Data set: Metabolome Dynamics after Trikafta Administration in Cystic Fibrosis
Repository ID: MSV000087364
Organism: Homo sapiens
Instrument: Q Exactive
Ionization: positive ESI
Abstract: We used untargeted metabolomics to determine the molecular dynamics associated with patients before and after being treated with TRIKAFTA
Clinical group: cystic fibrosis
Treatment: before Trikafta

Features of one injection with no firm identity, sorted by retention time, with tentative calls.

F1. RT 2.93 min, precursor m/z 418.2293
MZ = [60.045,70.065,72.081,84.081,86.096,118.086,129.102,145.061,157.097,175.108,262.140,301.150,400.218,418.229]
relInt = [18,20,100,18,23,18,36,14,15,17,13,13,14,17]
C17H32N5O7+; most likely C17H31N5O7 as [M+H]+. No structure assigned.
Fragment ions: 60.045: C2H6NO+; 70.065: C4H8N+; 72.081: C4H10N+; 84.081: C5H10N+; 86.096: C5H12N+; 118.086: C5H12NO2+; 129.102: C6H13N2O+; 145.061: C5H9N2O3+; 157.097: C7H13N2O2+; 175.108: C7H15N2O3+; 262.140: C10H20N3O5+; 301.150: C12H21N4O5+; 400.218: C17H30N5O6+ loss of H2O; 418.229: C17H32N5O7+ precursor

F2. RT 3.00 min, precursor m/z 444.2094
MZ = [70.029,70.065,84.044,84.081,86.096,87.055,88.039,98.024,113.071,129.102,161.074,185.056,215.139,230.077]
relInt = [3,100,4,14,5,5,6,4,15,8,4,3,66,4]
Tentative composition C18H30N5O8+. This ion alone may not settle the call.
Fragment ions: 70.065: C4H8N+; 84.081: C5H10N+; 86.096: C5H12N+; 87.055: C3H7N2O+; 88.039: C3H6NO2+; 98.024: C4H4NO2+; 113.071: C5H9N2O+; 129.102: C6H13N2O+; 215.139: C10H19N2O3+

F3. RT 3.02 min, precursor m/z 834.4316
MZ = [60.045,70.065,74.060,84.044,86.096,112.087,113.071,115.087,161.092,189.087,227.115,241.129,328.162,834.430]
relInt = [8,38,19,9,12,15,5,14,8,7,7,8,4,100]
Fragments with one fitting formula: 161.092 C6H13N2O3+, 115.087 C5H11N2O+, 113.071 C5H9N2O+, 112.087 C5H10N3+, 86.096 C5H12N+, 84.044 C4H6NO+, 74.060 C3H8NO+, 70.065 C4H8N+, 60.045 C2H6NO+. Commonly read as 86.096 (leucine or isoleucine immonium), 84.044 (glutamate or glutamine fragment), 70.065 (proline immonium), though other structures fit.

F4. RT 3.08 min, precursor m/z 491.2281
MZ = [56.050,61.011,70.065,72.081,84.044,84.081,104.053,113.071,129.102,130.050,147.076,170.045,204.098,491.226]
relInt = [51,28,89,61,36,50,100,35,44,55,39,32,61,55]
C19H35N6O7S+; most likely C19H34N6O7S as [M+H]+. No structure assigned. Class: Polypeptides.
Possible structures for C19H34N6O7S [M+H]+ (probability): CSCCC(NC(=O)CNC(=O)C(N)C(C)C)C(=O)NCC(=O)NC(CCC(N)=O)C(=O)O, p=0.12; CSCCC(NC(=O)C(NC(=O)CN)C(C)C)C(=O)NCC(=O)NC(CCC(N)=O)C(=O)O (in silico), p=0.07; not listed, p=0.81
Fragment ions: 56.050: C3H6N+; 61.011: C2H5S+; 70.065: C4H8N+; 72.081: C4H10N+; 84.044: C4H6NO+; 84.081: C5H10N+; 104.053: C4H10NS+; 113.071: C5H9N2O+; 129.102: C6H13N2O+; 130.050: C5H8NO3+; 147.076: C5H11N2O3+; 170.045: C7H8NO4+; 204.098: C7H14N3O4+; 491.226: C19H35N6O7S+ precursor

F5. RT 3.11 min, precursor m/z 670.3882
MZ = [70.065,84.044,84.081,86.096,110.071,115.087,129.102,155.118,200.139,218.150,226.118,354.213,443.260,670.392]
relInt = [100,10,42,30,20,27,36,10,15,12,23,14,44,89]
Fragments with one fitting formula: 155.118 C8H15N2O+, 115.087 C5H11N2O+, 86.096 C5H12N+, 84.081 C5H10N+, 84.044 C4H6NO+, 70.065 C4H8N+. Commonly read as 86.096 (leucine or isoleucine immonium), 84.081 (lysine or pipecolate immonium), 70.065 (proline immonium), though other structures fit. Candidate ion formulas, none certain: C37H56N3O6S+ (score 0.15, explains 100%); C33H56N3O11+ (score 0.14, explains 100%).

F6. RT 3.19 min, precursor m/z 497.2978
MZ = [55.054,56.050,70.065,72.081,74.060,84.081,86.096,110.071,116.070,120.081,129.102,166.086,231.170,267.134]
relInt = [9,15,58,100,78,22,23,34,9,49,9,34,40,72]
Fragments with one fitting formula: 120.081 C8H10N+, 116.070 C5H10NO2+, 86.096 C5H12N+, 84.081 C5H10N+, 74.060 C3H8NO+, 72.081 C4H10N+, 70.065 C4H8N+, 56.050 C3H6N+, 55.054 C4H7+. Commonly read as 120.081 (phenylalanine immonium), 86.096 (leucine or isoleucine immonium), 84.081 (lysine or pipecolate immonium), though other structures fit. Candidate ion formulas, none certain: C24H41N4O7+ (score 0.09, explains 100%).

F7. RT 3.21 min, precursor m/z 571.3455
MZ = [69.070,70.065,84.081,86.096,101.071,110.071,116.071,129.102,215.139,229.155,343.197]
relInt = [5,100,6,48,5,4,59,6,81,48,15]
Tentative composition C26H47N6O8+.
Possible structures for C26H46N6O8 [M+H]+ (probability): CCC(C)C(NC(=O)C(CCC(N)=O)NC(=O)C1CCCN1)C(=O)NC(C(=O)NC(CC(C)C)C(=O)O)C(C)O, p=0.13; CCC(C)C(NC(=O)C(N)CCCCN)C(=O)NC(CC(=O)O)C(=O)N1CCCC1C(=O)NC(C(=O)O)C(C)C, p=0.04; not listed, p=0.83
Fragment ions: 69.070: C5H9+; 70.065: C4H8N+; 84.081: C5H10N+; 86.096: C5H12N+; 101.071: C4H9N2O+; 116.071: C5H10NO2+; 129.102: C6H13N2O+; 215.139: C10H19N2O3+; 229.155: C11H21N2O3+; 343.197: C15H27N4O5+

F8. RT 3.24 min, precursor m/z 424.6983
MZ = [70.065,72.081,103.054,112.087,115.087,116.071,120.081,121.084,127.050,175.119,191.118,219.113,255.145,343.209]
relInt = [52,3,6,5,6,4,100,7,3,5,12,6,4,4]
Fragments with one fitting formula: 120.081 C8H10N+, 115.087 C5H11N2O+, 103.054 C8H7+, 70.065 C4H8N+. Commonly read as 120.081 (phenylalanine immonium), 70.065 (proline immonium), though other structures fit.

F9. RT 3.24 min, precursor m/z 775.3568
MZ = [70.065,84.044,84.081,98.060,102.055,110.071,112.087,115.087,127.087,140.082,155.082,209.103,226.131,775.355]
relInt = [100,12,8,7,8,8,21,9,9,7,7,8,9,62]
Fragments with one fitting formula: 155.082 C7H11N2O2+, 127.087 C6H11N2O+, 115.087 C5H11N2O+, 102.055 C4H8NO2+, 98.060 C5H8NO+, 84.081 C5H10N+, 84.044 C4H6NO+, 70.065 C4H8N+. Commonly read as 70.065 (proline immonium), though other structures fit.

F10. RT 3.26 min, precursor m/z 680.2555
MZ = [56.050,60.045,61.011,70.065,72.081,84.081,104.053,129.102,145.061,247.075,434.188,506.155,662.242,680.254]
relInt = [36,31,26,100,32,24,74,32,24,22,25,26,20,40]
Losses from the precursor: H2O to 662.242. Fragments with one fitting formula: 145.061 C5H9N2O3+, 129.102 C6H13N2O+, 84.081 C5H10N+, 72.081 C4H10N+, 70.065 C4H8N+, 60.045 C2H6NO+, 56.050 C3H6N+. Commonly read as 84.081 (lysine or pipecolate immonium), 70.065 (proline immonium), though other structures fit.

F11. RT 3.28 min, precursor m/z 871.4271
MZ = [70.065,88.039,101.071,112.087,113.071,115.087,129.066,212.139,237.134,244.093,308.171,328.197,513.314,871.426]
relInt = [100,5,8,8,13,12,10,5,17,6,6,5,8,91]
Fragments with one fitting formula: 129.066 C5H9N2O2+, 115.087 C5H11N2O+, 113.071 C5H9N2O+, 101.071 C4H9N2O+, 88.039 C3H6NO2+, 70.065 C4H8N+. Commonly read as 70.065 (proline immonium), though other structures fit.

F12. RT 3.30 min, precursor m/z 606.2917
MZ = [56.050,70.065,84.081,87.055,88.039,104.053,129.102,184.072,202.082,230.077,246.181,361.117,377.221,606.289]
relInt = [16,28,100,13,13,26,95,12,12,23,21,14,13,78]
Tentative composition C24H44N7O9S+.
Fragment ions: 56.050: C3H6N+; 70.065: C4H8N+; 84.081: C5H10N+; 87.055: C3H7N2O+; 88.039: C3H6NO2+; 104.053: C4H10NS+; 129.102: C6H13N2O+; 184.072: C7H10N3O3+; 202.082: C7H12N3O4+; 230.077: C8H12N3O5+; 246.181: C11H24N3O3+; 361.117: C13H21N4O6S+; 377.221: C16H33N4O4S+; 606.289: C24H44N7O9S+ precursor

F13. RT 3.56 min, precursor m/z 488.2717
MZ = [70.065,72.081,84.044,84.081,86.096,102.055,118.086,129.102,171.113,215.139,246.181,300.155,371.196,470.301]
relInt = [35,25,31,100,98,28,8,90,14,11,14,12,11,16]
Tentative composition C21H38N5O8+.
Fragment ions: 70.065: C4H8N+; 72.081: C4H10N+; 84.044: C4H6NO+; 84.081: C5H10N+; 86.096: C5H12N+; 102.055: C4H8NO2+; 118.086: C5H12NO2+; 129.102: C6H13N2O+; 171.113: C8H15N2O2+; 215.139: C10H19N2O3+; 246.181: C11H24N3O3+; 300.155: C13H22N3O5+; 371.196: C19H25N5O3+•

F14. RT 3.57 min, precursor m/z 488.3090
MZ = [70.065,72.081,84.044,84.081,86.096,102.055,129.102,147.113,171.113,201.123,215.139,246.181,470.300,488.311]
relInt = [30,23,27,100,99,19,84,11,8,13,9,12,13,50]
Losses from the precursor: H2O to 470.300. Fragments with one fitting formula: 147.113 C6H15N2O2+, 102.055 C4H8NO2+, 86.096 C5H12N+, 84.081 C5H10N+, 84.044 C4H6NO+, 72.081 C4H10N+, 70.065 C4H8N+. Commonly read as 86.096 (leucine or isoleucine immonium), 84.081 (lysine or pipecolate immonium), 84.044 (glutamate or glutamine fragment), though other structures fit. Candidate ion formulas, none certain: C22H42N5O7+ (score 0.20, explains 97%). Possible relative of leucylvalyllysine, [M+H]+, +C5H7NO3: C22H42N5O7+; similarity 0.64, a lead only.

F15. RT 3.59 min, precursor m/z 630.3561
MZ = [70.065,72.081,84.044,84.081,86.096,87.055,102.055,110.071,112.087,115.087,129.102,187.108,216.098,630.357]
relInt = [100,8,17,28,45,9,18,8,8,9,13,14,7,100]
Fragments with one fitting formula: 129.102 C6H13N2O+, 115.087 C5H11N2O+, 112.087 C5H10N3+, 110.071 C5H8N3+, 102.055 C4H8NO2+, 87.055 C3H7N2O+, 86.096 C5H12N+, 84.081 C5H10N+, 84.044 C4H6NO+, 72.081 C4H10N+, 70.065 C4H8N+. Commonly read as 86.096 (leucine or isoleucine immonium), 84.081 (lysine or pipecolate immonium), 84.044 (glutamate or glutamine fragment), though other structures fit.

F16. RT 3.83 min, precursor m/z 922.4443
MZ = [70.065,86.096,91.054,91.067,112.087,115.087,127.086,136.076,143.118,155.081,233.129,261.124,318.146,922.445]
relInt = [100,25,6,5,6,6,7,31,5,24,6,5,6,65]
Fragments with one fitting formula: 143.118 C7H15N2O+, 115.087 C5H11N2O+, 112.087 C5H10N3+, 91.054 C7H7+, 86.096 C5H12N+, 70.065 C4H8N+. Commonly read as 86.096 (leucine or isoleucine immonium), 70.065 (proline immonium), though other structures fit.

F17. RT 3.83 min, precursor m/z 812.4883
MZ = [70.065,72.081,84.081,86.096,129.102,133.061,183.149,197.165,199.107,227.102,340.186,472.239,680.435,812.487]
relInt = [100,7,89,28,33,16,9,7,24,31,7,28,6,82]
Fragments with one fitting formula: 86.096 C5H12N+, 84.081 C5H10N+, 72.081 C4H10N+, 70.065 C4H8N+. Commonly read as 86.096 (leucine or isoleucine immonium), 84.081 (lysine or pipecolate immonium), 70.065 (proline immonium), though other structures fit.

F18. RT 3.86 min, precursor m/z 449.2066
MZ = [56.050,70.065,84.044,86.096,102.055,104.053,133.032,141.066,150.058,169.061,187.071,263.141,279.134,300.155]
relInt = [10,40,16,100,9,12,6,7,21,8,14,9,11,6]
C18H33N4O7S+; most likely C18H32N4O7S as [M+H]+. No structure assigned. This scan alone may not settle the call.
Possible structures for C18H32N4O7S [M+H]+ (probability): CSCCC(NC(=O)C(C)NC(C)=O)C(=O)NC(C(=O)NC(CO)C(=O)O)C(C)C (in silico), p=0.16; not listed, p=0.84
Fragment ions: 56.050: C3H6N+; 70.065: C4H8N+; 84.044: C4H6NO+; 86.096: C5H12N+; 102.055: C4H8NO2+; 104.053: C4H10NS+; 133.032: C5H9O2S+; 141.066: C6H9N2O2+; 150.058: C5H12NO2S+; 169.061: C7H9N2O3+; 187.071: C7H11N2O4+; 263.141: C11H23N2O3S+; 279.134: C14H19N2O4+; 300.155: C13H22N3O5+

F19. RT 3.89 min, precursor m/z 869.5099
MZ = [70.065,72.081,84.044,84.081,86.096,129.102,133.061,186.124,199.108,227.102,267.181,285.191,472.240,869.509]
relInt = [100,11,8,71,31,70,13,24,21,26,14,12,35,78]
Fragments with one fitting formula: 129.102 C6H13N2O+, 86.096 C5H12N+, 84.081 C5H10N+, 84.044 C4H6NO+, 72.081 C4H10N+, 70.065 C4H8N+. Commonly read as 86.096 (leucine or isoleucine immonium), 84.081 (lysine or pipecolate immonium), 70.065 (proline immonium), though other structures fit.

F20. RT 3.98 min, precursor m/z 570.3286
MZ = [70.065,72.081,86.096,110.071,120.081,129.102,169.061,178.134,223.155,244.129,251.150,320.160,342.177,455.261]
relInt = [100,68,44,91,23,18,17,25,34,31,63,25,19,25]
Fragments with one fitting formula: 169.061 C7H9N2O3+, 120.081 C8H10N+, 86.096 C5H12N+, 72.081 C4H10N+, 70.065 C4H8N+. Commonly read as 120.081 (phenylalanine immonium), 86.096 (leucine or isoleucine immonium), 70.065 (proline immonium), though other structures fit. Candidate ion formulas, none certain: C30H44N5O6+ (score 0.12, explains 92%).

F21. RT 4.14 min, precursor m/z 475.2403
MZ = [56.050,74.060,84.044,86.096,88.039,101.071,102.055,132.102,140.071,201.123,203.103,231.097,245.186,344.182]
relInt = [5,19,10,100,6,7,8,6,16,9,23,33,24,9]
C20H35N4O9+; most likely C20H34N4O9 as [M+H]+. No structure assigned. Class: Polypeptides. This scan alone may not settle the call.
Fragment ions: 56.050: C3H6N+; 74.060: C3H8NO+; 84.044: C4H6NO+; 86.096: C5H12N+; 88.039: C3H6NO2+; 101.071: C4H9N2O+; 102.055: C4H8NO2+; 132.102: C6H14NO2+; 140.071: C7H10NO2+; 201.123: C9H17N2O3+; 203.103: C8H15N2O4+; 231.097: C9H15N2O5+; 245.186: C12H25N2O3+; 344.182: C15H26N3O6+

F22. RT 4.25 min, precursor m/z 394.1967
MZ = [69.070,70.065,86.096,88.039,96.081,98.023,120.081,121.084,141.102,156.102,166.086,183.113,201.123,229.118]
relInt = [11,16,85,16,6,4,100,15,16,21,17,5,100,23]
[M+H]+ of C19H27N3O6; a weak lead is Asp-Ile-Phe, CCC(C)C(NC(=O)C(N)CC(=O)O)C(=O)NC(Cc1ccccc1)C(=O)O or something close to it. Class: Polypeptides.
Possible structures for C19H27N3O6 [M+H]+ (probability): Asp-Ile-Phe, CCC(C)C(NC(=O)C(N)CC(=O)O)C(=O)NC(Cc1ccccc1)C(=O)O, p=0.50; Asp-Leu-Phe, CC(C)CC(NC(=O)C(N)CC(=O)O)C(=O)NC(Cc1ccccc1)C(=O)O, p=0.07; not listed, p=0.43
Fragment ions: 69.070: C5H9+; 70.065: C4H8N+; 86.096: C5H12N+; 88.039: C3H6NO2+; 96.081: C6H10N+; 98.023: C4H4NO2+; 120.081: C8H10N+; 141.102: C7H13N2O+; 156.102: C8H14NO2+; 166.086: C9H12NO2+; 183.113: C9H15N2O2+; 201.123: C9H17N2O3+; 229.118: C10H17N2O4+

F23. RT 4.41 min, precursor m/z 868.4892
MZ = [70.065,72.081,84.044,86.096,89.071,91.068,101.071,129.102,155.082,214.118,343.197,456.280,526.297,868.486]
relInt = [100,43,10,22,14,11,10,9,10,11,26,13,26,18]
Fragments with one fitting formula: 155.082 C7H11N2O2+, 101.071 C4H9N2O+, 89.071 C3H9N2O+, 86.096 C5H12N+, 84.044 C4H6NO+, 72.081 C4H10N+, 70.065 C4H8N+. Commonly read as 86.096 (leucine or isoleucine immonium), 70.065 (proline immonium), though other structures fit.

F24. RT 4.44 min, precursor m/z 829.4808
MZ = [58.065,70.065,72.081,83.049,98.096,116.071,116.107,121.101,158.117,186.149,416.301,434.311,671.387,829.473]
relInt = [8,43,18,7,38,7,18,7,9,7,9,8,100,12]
Fragments with one fitting formula: 121.101 C9H13+, 116.071 C5H10NO2+, 98.096 C6H12N+, 72.081 C4H10N+, 70.065 C4H8N+, 58.065 C3H8N+. Commonly read as 70.065 (proline immonium), though other structures fit.

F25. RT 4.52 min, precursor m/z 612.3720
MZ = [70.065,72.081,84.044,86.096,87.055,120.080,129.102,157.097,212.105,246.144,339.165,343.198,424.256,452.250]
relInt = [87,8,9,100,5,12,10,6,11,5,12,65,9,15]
Tentative composition C28H50N7O8+.
Fragment ions: 70.065: C4H8N+; 72.081: C4H10N+; 84.044: C4H6NO+; 86.096: C5H12N+; 87.055: C3H7N2O+; 120.080: C8H10N+; 129.102: C6H13N2O+; 157.097: C7H13N2O2+; 246.144: C10H20N3O4+; 343.198: C15H27N4O5+; 424.256: C20H34N5O5+; 452.250: C21H34N5O6+

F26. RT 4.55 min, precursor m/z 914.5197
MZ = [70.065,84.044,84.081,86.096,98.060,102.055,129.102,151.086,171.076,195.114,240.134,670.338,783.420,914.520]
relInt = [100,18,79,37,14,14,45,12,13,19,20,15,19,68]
Fragments with one fitting formula: 171.076 C7H11N2O3+, 129.102 C6H13N2O+, 102.055 C4H8NO2+, 98.060 C5H8NO+, 86.096 C5H12N+, 84.081 C5H10N+, 84.044 C4H6NO+, 70.065 C4H8N+. Commonly read as 86.096 (leucine or isoleucine immonium), 84.081 (lysine or pipecolate immonium), 84.044 (glutamate or glutamine fragment), though other structures fit.

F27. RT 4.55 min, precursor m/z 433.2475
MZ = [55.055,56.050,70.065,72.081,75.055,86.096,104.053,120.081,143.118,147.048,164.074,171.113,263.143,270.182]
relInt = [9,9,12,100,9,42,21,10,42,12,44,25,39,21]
C19H37N4O5S+; most likely C19H36N4O5S as [M+H]+. No structure assigned.
Possible structures for C19H36N4O5S [M+H]+ (probability): CCC(C)C(NC(=O)C(CCSC)NC(=O)C(C)NC(=O)C(N)C(C)C)C(=O)O (in silico), p=0.05; CCC(C)C(NC(=O)C(CCSC)NC(=O)C(NC(=O)C(C)N)C(C)C)C(=O)O (in silico), p=0.05; not listed, p=0.90
Fragment ions: 55.055: C4H7+; 56.050: C3H6N+; 70.065: C4H8N+; 72.081: C4H10N+; 75.055: C2H7N2O+; 86.096: C5H12N+; 104.053: C4H10NS+; 120.081: C8H10N+; 143.118: C7H15N2O+; 147.048: C6H11O2S+; 164.074: C6H14NO2S+; 171.113: C8H15N2O2+; 263.143: C11H23N2O3S+; 270.182: C13H24N3O3+

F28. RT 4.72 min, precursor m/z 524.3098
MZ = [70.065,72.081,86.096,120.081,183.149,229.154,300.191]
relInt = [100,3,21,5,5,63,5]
Fragments with one fitting formula: 120.081 C8H10N+, 86.096 C5H12N+, 70.065 C4H8N+. Commonly read as 86.096 (leucine or isoleucine immonium), 70.065 (proline immonium), though other structures fit.

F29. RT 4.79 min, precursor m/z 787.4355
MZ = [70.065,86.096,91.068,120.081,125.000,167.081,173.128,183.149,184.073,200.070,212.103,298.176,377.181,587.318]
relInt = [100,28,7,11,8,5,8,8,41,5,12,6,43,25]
Fragments with one fitting formula: 120.081 C8H10N+, 86.096 C5H12N+, 70.065 C4H8N+. Commonly read as 70.065 (proline immonium), though other structures fit.
